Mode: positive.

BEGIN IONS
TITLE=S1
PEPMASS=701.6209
117.070 3
131.087 5
355.301 9 C25H39O+
356.308 4
367.302 3
384.326 100 C26H42NO+
385.331 36
386.335 5
401.352 53 C26H45N2O+
402.355 19
600.509 6
601.516 14
602.513 4
603.537 5
665.523 4
665.596 40 C44H77N2O2+
666.605 22 C44H78N2O2+•
667.612 5
698.472 6
698.971 4
699.472 9
699.971 5
END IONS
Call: Best ion formula, uncertain: C44H81N2O4+. Class: Fatty Acyls. Confidence 0.67. Observed at 576 s.
Ranked candidates for C44H80N2O4 [M+H]+: CCCCCCC(O)CCCCCCCCCCC(=O)NCc1cccc(CNC(=O)CCCCCCCCCCC(O)CCCCCC)c1: 0.28; CCCCCCC(O)CCCCCCCCCCC(=O)NCc1ccc(CNC(=O)CCCCCCCCCCC(O)CCCCCC)cc1: 0.17; CCCCCCCC(O)CCCCCCCCCC(=O)NCc1cccc(CNC(=O)CCCCCCCCCC(O)CCCCCCC)c1: 0.03; none of these: 0.52

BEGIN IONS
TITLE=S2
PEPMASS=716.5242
282.279 20 C18H36NO+
283.285 4
306.279 100 C20H36NO+
307.283 24
308.293 8
313.274 23 C19H37O3+
314.278 5
575.503 3
577.523 5
END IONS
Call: C39H75NO8P+; most likely C39H74NO8P as [M+H]+. No structure assigned. Class: Glycerophospholipids. Confidence 0.96. Observed at 610 s.
Ranked candidates for C39H74NO8P [M+H]+: LNAPE 16:0/N-18:2, CCCCCC=CCC=CCCCCCCCC(=O)NCCOP(=O)(O)OCC(O)COC(=O)CCCCCCCCCCCCCCC: 0.30; CCCCCC=CCC=CCCCCCCCC(=O)NCCOP(=O)(O)OCC(COCCCCCCCCCCCCCC)OC(C)=O: 0.08; CCCCCC=CCC=CCCCCCCCC(=O)NCCOP(=O)(O)OCC(COCCCCCCCCCCC(C)C)OC(=O)CC: 0.04; none of these: 0.58

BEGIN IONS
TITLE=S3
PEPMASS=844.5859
117.093 3
157.126 2
175.131 2
184.073 37
185.079 6
186.077 2
505.340 2
575.501 3 C35H68NaO4+
603.526 2
621.420 2
679.443 2
795.550 2
796.538 3
844.583 100 C47H84NNaO8P+ (precursor)
END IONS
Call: Best ion formula, uncertain: C47H84NNaO8P+. Another ion of the same compound would help confirm this. Confidence 0.88. Observed at 631 s.

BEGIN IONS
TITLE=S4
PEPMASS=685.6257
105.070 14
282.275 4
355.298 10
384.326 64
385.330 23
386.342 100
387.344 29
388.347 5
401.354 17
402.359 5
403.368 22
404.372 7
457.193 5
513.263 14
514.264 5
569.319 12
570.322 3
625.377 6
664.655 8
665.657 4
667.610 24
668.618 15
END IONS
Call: Low-mass fragments fit 105.070 C8H9+. Formula candidates: C44H81N2O3+, score 0.15. Observed at 666 s.

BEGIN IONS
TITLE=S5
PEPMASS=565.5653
281.295 18 C18H37N2+
282.279 97 C18H36NO+
283.283 25
299.305 30 C18H39N2O+
300.305 7
309.325 17
310.310 100 C20H40NO+
311.314 20
327.336 28 C20H43N2O+
328.340 6
565.567 12 C36H73N2O2+ (precursor)
END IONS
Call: [M+H]+ of C36H72N2O2; a weak lead is N-[2-(hexadecanoylamino)ethyl]octadecanamide, CCCCCCCCCCCCCCCCCC(=O)NCCNC(=O)CCCCCCCCCCCCCCC or something close to it. Class: Fatty Acyls. Confidence 0.64. Observed at 784 s.
Ranked candidates for C36H72N2O2 [M+H]+: N-[2-(hexadecanoylamino)ethyl]octadecanamide, CCCCCCCCCCCCCCCCCC(=O)NCCNC(=O)CCCCCCCCCCCCCCC: 0.64; none of these: 0.36

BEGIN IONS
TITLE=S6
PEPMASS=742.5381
263.239 5
306.230 3
306.279 100 C20H36NO+
307.280 21
308.294 71 C20H38NO+
309.299 12
313.275 6 C19H37O3+
337.274 7 C21H37O3+
339.293 10
433.234 8 C21H38O7P+
434.235 4
599.506 32 C39H67O4+
600.504 12
601.531 4 C36H74O4P+
603.534 5 C39H71O4+
END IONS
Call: Best ion formula, uncertain: C41H77NO8P+. Class: Glycerophospholipids. Confidence 0.68. Observed at 646 s.
Ranked candidates for C41H76NO8P [M+H]+: LNAPE 18:1/N-18:2, CCCCCC=CCC=CCCCCCCCC(=O)NCCOP(=O)(O)OCC(O)COC(=O)CCCCCCCC=CCCCCCCCC: 0.30; none of these: 0.70

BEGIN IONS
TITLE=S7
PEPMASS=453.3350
187.037 100 C9H8NaO3+
188.039 6
205.044 6
453.335 12 C28H46NaO3+ (precursor)
END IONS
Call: Best ion formula, uncertain: C28H46NaO3+. Confidence 0.58. Observed at 632 s.
Ranked candidates for C28H46O3 [M+Na]+: Cc1c(O)cc2c(c1C=O)OC(C)(CCCC(C)CCCC(C)CCCC(C)C)CC2: 0.11; Cc1cc(O)c(C=O)c2c1OC(C)(CCCC(C)CCCC(C)CCCC(C)C)CC2: 0.10; CC(=O)c1c(O)ccc2c1OC(C)(CCCC(C)CCCC(C)CCCC(C)C)CC2: 0.06; CC(=O)c1cc2c(cc1O)OC(C)(CCCC(C)CCCC(C)CCCC(C)C)CC2: 0.04; none of these: 0.69

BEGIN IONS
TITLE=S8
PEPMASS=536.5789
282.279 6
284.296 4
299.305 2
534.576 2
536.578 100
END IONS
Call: Composition C36H74NO+; not identified further. A better scan would help confirm this. Observed at 691 s.

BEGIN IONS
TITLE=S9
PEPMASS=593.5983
282.281 5 C18H36NO+
309.327 25 C20H41N2+
310.267 6
310.312 100 C20H40NO+
311.314 22
327.336 43 C20H43N2O+
328.344 8
593.598 15 C38H77N2O2+ (precursor)
END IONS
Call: [M+H]+ of C38H76N2O2; probably CCCCCCCCCCCCCCCCCC(=O)NCCNC(=O)CCCCCCCCCCCCCCCCC or a near isomer. Class: Fatty Acyls. Confidence 0.75. Observed at 707 s.
Ranked candidates for C38H76N2O2 [M+H]+: CCCCCCCCCCCCCCCCCC(=O)NCCNC(=O)CCCCCCCCCCCCCCCCC: 0.75; none of these: 0.25

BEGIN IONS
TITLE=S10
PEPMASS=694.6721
109.102 11 C8H13+
262.250 27
280.263 39 C18H34NO+
281.266 11
282.279 26 C18H36NO+
283.282 11
298.274 47 C18H36NO2+
299.278 16
306.277 12
316.286 28 C18H38NO3+
396.422 9 C26H54NO+
417.374 10
551.503 100 C35H67O4+
552.508 39
599.502 10
658.654 12
659.654 10
676.580 11
676.662 90 C44H86NO3+
677.662 56
678.665 9
694.666 33 C44H88NO4+ (precursor)
END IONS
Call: C44H88NO4+; most likely C44H87NO4 as [M+H]+. No structure assigned. A better scan would help confirm this. Confidence 0.85. Observed at 647 s.

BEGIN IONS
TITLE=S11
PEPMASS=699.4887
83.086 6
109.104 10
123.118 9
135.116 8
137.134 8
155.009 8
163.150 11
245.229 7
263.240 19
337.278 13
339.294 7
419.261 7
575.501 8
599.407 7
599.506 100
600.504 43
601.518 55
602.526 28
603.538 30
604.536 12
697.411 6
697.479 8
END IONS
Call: Likely the lipid PA 36:4 (C39H69O8P, [M+H]+). The selected precursor is its M+2 isotope peak. Confidence 0.75. Observed at 573 s.

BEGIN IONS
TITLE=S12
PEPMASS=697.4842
117.068 3
131.086 4
155.012 3
263.237 7 C18H31O+
282.275 4
283.281 5
337.272 4
355.299 8 C25H39O+
384.326 100
385.331 12
401.353 43
402.357 5
597.493 4
599.502 35 C39H67O4+
600.507 11
601.517 13 C39H69O4+
602.532 4
603.541 7
665.600 30
666.601 5
END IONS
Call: Best ion formula, uncertain: C39H70O8P+. Class: Glycerophospholipids. Confidence 0.54. Observed at 577 s.

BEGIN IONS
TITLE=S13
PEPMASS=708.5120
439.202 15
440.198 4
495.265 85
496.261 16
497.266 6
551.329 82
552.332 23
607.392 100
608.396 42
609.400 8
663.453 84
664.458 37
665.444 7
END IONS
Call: Neutral losses: C2H7N to 663.453. Formula candidates: C37H76NO7P2+, score 0.12. Observed at 710 s.

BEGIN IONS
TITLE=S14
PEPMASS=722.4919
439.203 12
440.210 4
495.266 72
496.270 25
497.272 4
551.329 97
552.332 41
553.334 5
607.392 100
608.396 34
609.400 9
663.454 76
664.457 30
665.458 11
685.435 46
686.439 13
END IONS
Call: Unknown. Observed at 710 s.

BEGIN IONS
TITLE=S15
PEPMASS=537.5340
281.294 14
282.279 100 C18H36NO+
283.283 25
299.307 25 C18H39N2O+
535.325 4
537.537 5 C34H69N2O2+ (precursor)
END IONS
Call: [M+H]+ of C34H68N2O2; a weak lead is N-[2-(hexadecanoylamino)ethyl]hexadecanamide, CCCCCCCCCCCCCCCC(=O)NCCNC(=O)CCCCCCCCCCCCCCC or something close to it. A better scan would help confirm this. Confidence 0.56. Observed at 716 s.
Ranked candidates for C34H68N2O2 [M+H]+: N-[2-(hexadecanoylamino)ethyl]hexadecanamide, CCCCCCCCCCCCCCCC(=O)NCCNC(=O)CCCCCCCCCCCCCCC: 0.56; none of these: 0.44

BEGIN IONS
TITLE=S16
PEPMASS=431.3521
137.060 10 C8H9O2+
151.074 51
161.056 12
165.054 23 C9H9O3+
165.091 24 C10H13O2+
166.094 6
167.071 100 C9H11O3+
168.071 10
175.076 7 C11H11O2+
177.092 10 C11H13O2+
179.071 11 C10H11O3+
179.108 7
180.072 6
189.091 8 C12H13O2+
193.086 26 C11H13O3+
203.105 9
205.122 6 C13H17O2+
207.101 21 C12H15O3+
217.123 9 C14H17O2+
221.117 8 C13H17O3+
429.320 8
431.357 11 C28H47O3+ (precursor)
END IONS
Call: C28H47O3+; most likely C28H46O3 as [M+H]+. No structure assigned. Confidence 0.71. Observed at 638 s.
Ranked candidates for C28H46O3 [M+H]+: CC1=C(C)C2=C(CCC(C)(CCCC(C)CCCC(C)CCCC(C)C)O2)C(=O)C1=O: 0.11; CC(=CCC1=C(O)C(C)=C(C)C(=O)C1=O)CCCC(C)CCCC(C)CCCC(C)C: 0.06; Cc1c(O)cc2c(c1C)OC(C)(CCCC(C)CCCC(C)CCCC(C)C)CC2=O: 0.05; Cc1c(O)cc2c(c1C=O)OC(C)(CCCC(C)CCCC(C)CCCC(C)C)CC2: 0.03; none of these: 0.75

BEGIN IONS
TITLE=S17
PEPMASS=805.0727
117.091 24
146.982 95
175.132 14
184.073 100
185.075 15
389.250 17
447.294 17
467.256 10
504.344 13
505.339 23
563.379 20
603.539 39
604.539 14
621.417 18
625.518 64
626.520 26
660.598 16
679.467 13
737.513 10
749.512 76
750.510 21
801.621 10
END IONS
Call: Low-mass fragments fit 117.091 C6H13O2+. Observed at 620 s.

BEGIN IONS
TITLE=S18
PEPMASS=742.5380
184.072 15
306.280 100 C20H36NO+
307.283 18
308.295 92 C20H38NO+
309.299 20
313.274 10 C19H37O3+
337.274 20 C21H37O3+
338.279 9
339.288 38 C21H39O3+
340.291 9
433.233 59 C21H38O7P+
434.238 46
435.246 7
459.247 7
573.497 7
599.494 9
600.506 7
601.525 20
602.523 8
603.532 16 C39H71O4+
605.535 6
739.511 16
END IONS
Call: Best ion formula, uncertain: C41H77NO8P+. Class: Glycerophospholipids. Confidence 0.68. Observed at 621 s.

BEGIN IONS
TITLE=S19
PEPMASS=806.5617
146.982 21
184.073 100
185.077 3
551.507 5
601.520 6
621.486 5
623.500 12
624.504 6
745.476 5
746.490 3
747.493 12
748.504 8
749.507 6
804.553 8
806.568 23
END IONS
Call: Likely the lipid PC 38:7 (C46H78NO8P, [M+H]+). The selected precursor is its M+2 isotope peak. Confidence 0.75. Observed at 568 s.

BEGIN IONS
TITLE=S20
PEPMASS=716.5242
282.275 8
306.279 100 C20H36NO+
307.281 24
308.287 3
313.275 7 C19H37O3+
573.484 4
577.515 20
578.523 9
END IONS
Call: Best ion formula, uncertain: C39H75NO8P+. A better scan would help confirm this. Confidence 0.74. Observed at 672 s.

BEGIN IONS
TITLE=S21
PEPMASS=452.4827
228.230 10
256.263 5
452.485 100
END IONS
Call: Composition C30H62NO+; not identified further. A better scan would help confirm this. Observed at 728 s.

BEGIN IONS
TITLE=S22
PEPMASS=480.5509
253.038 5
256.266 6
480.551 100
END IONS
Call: Best ion formula, uncertain: C33H70N+. A better scan would help confirm this. Observed at 621 s.

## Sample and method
Source given for the study: food metagenome
Mass spectrometer: maXis
Extract: ethanol-water
Material: food
Method: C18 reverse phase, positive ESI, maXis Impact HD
Title: GFOP - Food - Plate1-26;28
